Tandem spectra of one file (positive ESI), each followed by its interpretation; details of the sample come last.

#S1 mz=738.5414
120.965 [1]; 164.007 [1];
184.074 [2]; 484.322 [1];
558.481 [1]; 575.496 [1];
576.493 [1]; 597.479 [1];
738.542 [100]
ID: Probably PC O-34:5, C42H76NO7P, as [M+H]+. A better scan would help confirm this. Estimated probability 0.78. Retention time: 9.6 min.

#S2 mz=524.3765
86.098 [5] "C5H12N+"; 104.109 [25] "C5H14NO+";
125.002 [7]; 184.076 [100] "C12H10NO+";
185.079 [7]; 506.366 [5] "C26H53NO6P+ loss of H2O";
524.376 [16] "C26H55NO7P+ (precursor)"
ID: Ion formula probably C26H55NO7P+. A better scan would help confirm this. Estimated probability 0.68. Retention time: 7.3 min.

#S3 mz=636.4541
97.101 [5] "C7H13+"; 115.087 [8];
123.117 [5] "C9H15+"; 240.226 [4];
495.437 [100] "C31H59O4+"; 496.439 [46];
497.443 [6]
ID: Ion C33H67NO8P+, likely [M+H]+ of C33H66NO8P; structure open. Class: Glycerophospholipids. A better scan would help confirm this. Estimated probability 0.92. Retention time: 9.6 min.

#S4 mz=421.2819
149.022 [4]; 184.072 [7];
251.081 [100] "C15H11N2O2+"; 252.083 [16];
308.151 [4]; 309.158 [10] "C19H21N2O2+";
321.150 [5]; 350.196 [15];
351.200 [5]; 421.281 [9] "C27H37N2O2+ (precursor)"
ID: Ion C27H37N2O2+, likely [M+H]+ of C27H36N2O2; structure open. Estimated probability 0.75. Retention time: 9.6 min.
Chance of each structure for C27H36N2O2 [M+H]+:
  1-(2-ethylhexylamino)-4-(pentylamino)anthracene-9,10-dione, CCCCCNc1ccc(NCC(CC)CCCC)c2c1C(=O)c1ccccc1C2=O, p=0.13
  CCCCCCCCNc1ccc(NCCCCC)c2c1C(=O)c1ccccc1C2=O (in silico), p=0.10
  something else, p=0.77

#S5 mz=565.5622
281.293 [21] "C18H37N2+"; 282.278 [100] "C18H36NO+";
283.280 [20]; 299.304 [27] "C18H39N2O+";
300.309 [5]; 309.325 [16] "C20H41N2+";
310.309 [99] "C20H40NO+"; 311.312 [20];
327.335 [24] "C20H43N2O+"; 328.336 [6];
565.561 [9] "C36H73N2O2+ (precursor)"
ID: [M+H]+ of C36H72N2O2; probably N-[2-(hexadecanoylamino)ethyl]octadecanamide, CCCCCCCCCCCCCCCCCC(=O)NCCNC(=O)CCCCCCCCCCCCCCC or a near isomer. Class: Fatty Acyls. Estimated probability 0.73. Retention time: 9.8 min.
Chance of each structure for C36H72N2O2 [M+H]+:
  N-[2-(hexadecanoylamino)ethyl]octadecanamide, CCCCCCCCCCCCCCCCCC(=O)NCCNC(=O)CCCCCCCCCCCCCCC, p=0.73
  something else, p=0.27

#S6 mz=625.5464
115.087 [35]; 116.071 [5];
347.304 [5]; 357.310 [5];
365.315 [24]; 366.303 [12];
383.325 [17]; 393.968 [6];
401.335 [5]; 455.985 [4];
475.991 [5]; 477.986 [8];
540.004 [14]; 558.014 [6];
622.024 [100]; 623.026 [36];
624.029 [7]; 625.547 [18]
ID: The ion is C37H73N2O5+. Much of the strong signal is not assigned to this ion. Retention time: 9.1 min.

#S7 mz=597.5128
70.065 [10] "C4H8N+"; 115.085 [100] "C5H11N2O+";
116.070 [17] "C5H10NO2+"; 133.096 [9] "C5H13N2O2+";
159.075 [9] "C6H11N2O3+"; 291.275 [5];
319.270 [18]; 337.281 [56] "C20H37N2O2+";
338.267 [30] "C20H36NO3+"; 339.272 [8];
355.291 [45]; 356.294 [10];
357.310 [10] "C20H41N2O3+"; 373.301 [9];
374.310 [4]; 579.500 [6];
597.513 [41] "C35H69N2O5+ (precursor)"
ID: Ion C35H69N2O5+, likely [M+H]+ of C35H68N2O5; structure open. Class: Carboxylic acids and derivatives. Estimated probability 0.98. Retention time: 8.7 min.
Chance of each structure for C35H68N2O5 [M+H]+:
  CCCCCCCCCCCCC(CC(=O)NC(CCCN)C(=O)O)OC(=O)CCCCCCCCCCCC(C)C (in silico), p=0.07
  CC(C)CCCCCCCCCCCC(=O)OC(CCCCCCCCCC(C)C)CC(=O)NC(CCCN)C(=O)O (in silico), p=0.05
  something else, p=0.88

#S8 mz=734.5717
184.072 [9]; 252.267 [4] "C17H34N+";
264.267 [20] "C18H34N+"; 265.252 [9] "C18H33O+";
272.256 [9] "C16H34NO2+"; 282.277 [60] "C18H36NO+";
283.281 [13]; 300.288 [24] "C18H38NO2+";
301.292 [4]; 318.298 [5] "C18H40NO3+";
536.498 [21] "C34H66NO3+"; 537.503 [8];
554.510 [100] "C34H68NO4+"; 555.512 [40];
556.516 [8]; 572.520 [40] "C34H70NO5+";
573.523 [16]
ID: Ion formula probably C40H80NO10+. A better scan would help confirm this. Estimated probability 0.70. Retention time: 9.3 min.

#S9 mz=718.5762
184.072 [5]; 266.283 [16] "C18H36N+";
272.257 [12] "C16H34NO2+"; 284.293 [25] "C18H38NO+";
285.297 [5]; 520.506 [9] "C34H66NO2+";
538.515 [100] "C34H68NO3+"; 539.519 [42];
540.521 [8]; 556.525 [24] "C34H70NO4+";
557.529 [11]
ID: Ion formula probably C40H80NO9+. A better scan would help confirm this. Estimated probability 0.53. Retention time: 9.8 min.

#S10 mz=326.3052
62.061 [20] "C2H8NO+"; 69.071 [15] "C5H9+";
81.071 [18] "C6H9+"; 83.086 [25] "C6H11+";
95.085 [55] "C7H11+"; 98.061 [13] "C5H8NO+";
107.087 [25] "C8H11+"; 109.102 [21] "C8H13+";
121.100 [27] "C9H13+"; 123.117 [16] "C9H15+";
124.997 [13]; 184.071 [13];
240.274 [15]; 306.272 [22];
308.293 [100] "C20H38NO+ loss of H2O"; 309.283 [48];
324.144 [11]
ID: Ion C20H40NO2+, likely [M+H]+ of C20H39NO2; structure open. Estimated probability 0.73. Retention time: 7.7 min.

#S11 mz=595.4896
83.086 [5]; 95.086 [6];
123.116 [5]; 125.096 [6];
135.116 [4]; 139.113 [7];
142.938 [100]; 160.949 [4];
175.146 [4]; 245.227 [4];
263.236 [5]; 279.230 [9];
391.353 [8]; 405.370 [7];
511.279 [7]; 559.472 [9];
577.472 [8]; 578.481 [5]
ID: Ion formula probably C36H67O6+. This spectrum alone may not be enough to confirm it. Much of the strong signal is not assigned to this ion. Retention time: 9.0 min.

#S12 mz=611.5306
115.086 [100] "C5H11N2O+"; 116.070 [13] "C5H10NO2+";
138.054 [33] "C7H8NO2+"; 142.939 [11];
164.920 [9]; 168.065 [9] "C8H10NO3+";
237.221 [14] "C16H29O+"; 264.268 [53] "C18H34N+";
265.268 [11]; 333.290 [14] "C21H37N2O+";
351.299 [44] "C21H39N2O2+"; 352.288 [23] "C21H38NO3+";
355.068 [19]; 369.310 [37] "C21H41N2O3+";
369.350 [16] "C22H45N2O2+"; 370.311 [12];
387.322 [9] "C21H43N2O4+"; 611.533 [32] "C36H71N2O5+ (precursor)"
ID: Ion formula probably C36H71N2O5+. Estimated probability 0.69. Retention time: 9.0 min.
Chance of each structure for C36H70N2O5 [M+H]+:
  CCCCCCCCCCCCCC(CC(=O)NC(CCCN)C(=O)O)OC(=O)CCCCCCCCCCCC(C)C (in silico), p=0.08
  CC(C)CCCCCCCCCCCC(=O)OC(CCCCCCCCCCC(C)C)CC(=O)NC(CCCN)C(=O)O (in silico), p=0.06
  something else, p=0.86

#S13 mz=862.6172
252.267 [9] "C17H34N+"; 264.267 [100] "C18H34N+";
265.270 [20]; 282.277 [16] "C18H36NO+";
502.494 [11] "C34H64NO+"; 503.497 [5];
520.504 [49] "C34H66NO2+"; 521.507 [20];
844.605 [10] "C46H86NO12+ loss of H2O"; 845.608 [6] "C46H85O13+ loss of NH3"
ID: Probably Hex2Cer 34:1;O2, C46H87NO13, as [M+H]+. Estimated probability 0.71. Retention time: 9.5 min.

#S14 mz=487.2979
263.046 [33]; 264.054 [5];
319.111 [56] "C17H20O4P+"; 320.114 [12];
375.172 [100] "C21H28O4P+"; 376.176 [23];
431.233 [9] "C25H36O4P+ loss of C4H8"; 432.237 [4]
ID: Tentatively CC(C)(C)c1cc2c(c(C(C)(C)C)c1)OP(=O)(O)Oc1c(cc(C(C)(C)C)cc1C(C)(C)C)C2 (C29H43O4P, [M+H]+). Class: Organic phosphoric acids and derivatives. Estimated probability 0.58. Retention time: 7.7 min.
Chance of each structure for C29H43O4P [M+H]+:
  CC(C)(C)c1cc2c(c(C(C)(C)C)c1)OP(=O)(O)Oc1c(cc(C(C)(C)C)cc1C(C)(C)C)C2, p=0.58
  something else, p=0.42

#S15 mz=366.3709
71.086 [38] "C5H11+"; 83.085 [75] "C6H11+";
95.086 [100] "C7H11+"; 97.065 [37] "C6H9O+";
97.101 [59] "C7H13+"; 100.076 [54] "C5H10NO+";
107.086 [38] "C8H11+"; 109.100 [62] "C8H13+";
111.079 [44] "C7H11O+"; 111.117 [52] "C8H15+";
114.091 [49] "C6H12NO+"; 121.101 [65] "C9H13+";
125.097 [41] "C8H13O+"; 128.107 [39] "C7H14NO+";
135.116 [66] "C10H15+"; 149.133 [38] "C11H17+";
349.344 [45] "C24H45O+ loss of NH3"; 366.372 [54] "C24H48NO+ (precursor)"
ID: Tentatively the lipid FA 24:1 amide (C24H47NO, [M+H]+). Estimated probability 0.59. Retention time: 9.8 min.

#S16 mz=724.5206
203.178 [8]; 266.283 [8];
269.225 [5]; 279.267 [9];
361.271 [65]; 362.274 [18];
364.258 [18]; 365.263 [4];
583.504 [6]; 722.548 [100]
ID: The ion is C41H75NO7P+. Retention time: 9.8 min.

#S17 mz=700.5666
252.268 [10] "C17H34N+"; 264.267 [100] "C18H34N+";
265.271 [22]; 282.278 [13] "C18H36NO+";
502.494 [6] "C34H64NO+"; 520.505 [14] "C34H66NO2+";
521.508 [6]; 682.555 [7] "C40H76NO7+ loss of H2O"
ID: Probably HexCer 34:1;O2, C40H77NO8, as [M+H]+. Estimated probability 0.82. Retention time: 9.8 min.

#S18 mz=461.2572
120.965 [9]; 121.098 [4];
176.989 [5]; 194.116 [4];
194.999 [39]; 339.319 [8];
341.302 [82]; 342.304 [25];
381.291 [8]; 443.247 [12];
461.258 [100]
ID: The ion is C21H43NaO7P+. Retention time: 7.8 min.

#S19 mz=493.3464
109.100 [13]; 127.110 [65] "C8H15O+";
128.116 [13]; 153.054 [5];
193.090 [5]; 251.125 [5];
262.251 [41]; 263.258 [9];
309.107 [6]; 327.251 [100];
328.256 [30]; 349.232 [43] "C19H34NaO4+";
350.235 [9]; 478.494 [8];
491.332 [5]; 491.408 [8];
491.489 [64]; 493.346 [83] "C27H50NaO6+ (precursor)"
ID: Ion formula probably C27H50NaO6+. Retention time: 9.7 min.

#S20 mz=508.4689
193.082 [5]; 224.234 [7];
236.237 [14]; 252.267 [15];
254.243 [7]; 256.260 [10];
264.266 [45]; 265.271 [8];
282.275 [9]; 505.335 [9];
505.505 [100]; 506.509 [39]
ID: Ion formula probably C32H62NO3+. Much of the strong signal is not assigned to this ion. Retention time: 9.8 min.

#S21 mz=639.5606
70.065 [10] "C4H8N+"; 115.086 [100] "C5H11N2O+";
116.071 [10] "C5H10NO2+"; 116.089 [10];
133.098 [11] "C5H13N2O2+"; 347.302 [10];
365.313 [36] "C22H41N2O2+"; 366.300 [25] "C22H40NO3+";
379.331 [25] "C23H43N2O2+"; 380.319 [15] "C23H42NO3+";
383.323 [32] "C22H43N2O3+"; 397.338 [24] "C23H45N2O3+";
415.352 [9] "C23H47N2O4+"; 495.437 [43] "C31H59O4+";
496.440 [20]; 621.549 [10] "C38H73N2O4+ loss of H2O";
637.561 [20]; 639.559 [51]
ID: Ion C38H75N2O5+, likely [M+H]+ of C38H74N2O5; structure open. Class: Carboxylic acids and derivatives. Estimated probability 0.76. Retention time: 9.5 min.
Chance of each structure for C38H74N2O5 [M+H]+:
  CCCCCCCCCCCCCCC(=O)OC(CCCCCCCCC)CCCCCCCC(=O)NC(CCCN)C(=O)O, p=0.15
  CCCCCCCCCCCCCCCC(=O)OC(CCCCCCCCCCCCCC)CC(=O)NC(CCCN)C(=O)O, p=0.09
  5-amino-2-(9-undecanoyloxydocosanoylamino)pentanoic acid, CCCCCCCCCCCCCC(CCCCCCCC(=O)NC(CCCN)C(=O)O)OC(=O)CCCCCCCCCC, p=0.07
  5-amino-2-(9-decanoyloxytricosanoylamino)pentanoic acid, CCCCCCCCCCCCCCC(CCCCCCCC(=O)NC(CCCN)C(=O)O)OC(=O)CCCCCCCCC, p=0.07
  5-amino-2-(9-dodecanoyloxyhenicosanoylamino)pentanoic acid, CCCCCCCCCCCCC(CCCCCCCC(=O)NC(CCCN)C(=O)O)OC(=O)CCCCCCCCCCC, p=0.06
  something else, p=0.56

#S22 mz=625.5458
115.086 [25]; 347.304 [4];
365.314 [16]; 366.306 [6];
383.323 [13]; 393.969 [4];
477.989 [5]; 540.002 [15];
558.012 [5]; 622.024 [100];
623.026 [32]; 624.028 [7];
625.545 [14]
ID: The ion is C37H73N2O5+. Much of the strong signal is not assigned to this ion. Retention time: 9.2 min.

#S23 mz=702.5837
256.262 [16] "C16H34NO+"; 266.283 [15] "C18H36N+";
284.293 [35] "C18H38NO+"; 285.296 [7];
302.304 [11] "C18H40NO2+"; 504.510 [6] "C34H66NO+";
522.521 [100] "C34H68NO2+"; 523.524 [41];
524.527 [8]; 540.531 [32] "C34H70NO3+";
541.533 [13]; 698.982 [9];
699.482 [6]
ID: Tentatively the lipid HexCer 34:0;O2 (C40H79NO8, [M+H]+). Estimated probability 0.64. Retention time: 10.0 min.

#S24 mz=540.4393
71.085 [10] "C5H11+"; 85.100 [14] "C6H13+";
89.059 [88]; 90.064 [6];
127.147 [6] "C9H19+"; 133.085 [100];
134.085 [9]; 168.056 [6];
177.108 [23]; 184.945 [6];
197.227 [10] "C14H29+"; 221.136 [7];
239.149 [6] "C10H23O6+"; 285.273 [14];
327.195 [17]; 523.417 [9] "C28H59O8+ loss of NH3";
524.419 [10] "C27H58NO8+ loss of CH4"; 538.281 [11]
ID: [M+NH4]+ of C28H58O8; a weak lead is CCCCCCCCCCCCCCOCCOCCOCCOCCOCCOCCOCCO or something close to it. Class: Organooxygen compounds. Estimated probability 0.56. Retention time: 8.1 min.
Chance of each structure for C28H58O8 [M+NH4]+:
  CCCCCCCCCCCCCCOCCOCCOCCOCCOCCOCCOCCO, p=0.56
  something else, p=0.44

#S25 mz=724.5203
91.056 [6] "C7H7+"; 95.086 [8] "C7H11+";
105.070 [7] "C8H9+"; 119.084 [8];
131.084 [6] "C10H11+"; 133.102 [5] "C10H13+";
184.072 [23] "C5H15NO4P+"; 203.179 [14] "C15H23+";
266.282 [16] "C18H36N+"; 269.225 [7] "C20H29+";
279.266 [16] "C19H35O+"; 330.273 [6];
361.271 [100] "C23H37O3+"; 362.274 [34];
364.258 [33] "C18H39NO4P+"; 365.267 [7] "C22H37O4+";
583.464 [5]; 583.504 [10]
ID: Ion formula probably C41H75NO7P+. A better scan would help confirm this. Estimated probability 0.78. Retention time: 9.7 min.

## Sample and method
Organism or sample type: Homo sapiens
Instrument: maXis
Time: time point 2
Treatment: after tooth brushing
Extract: methanol
Material: saliva
Project: SEED - Saliva Metabolomics
Repository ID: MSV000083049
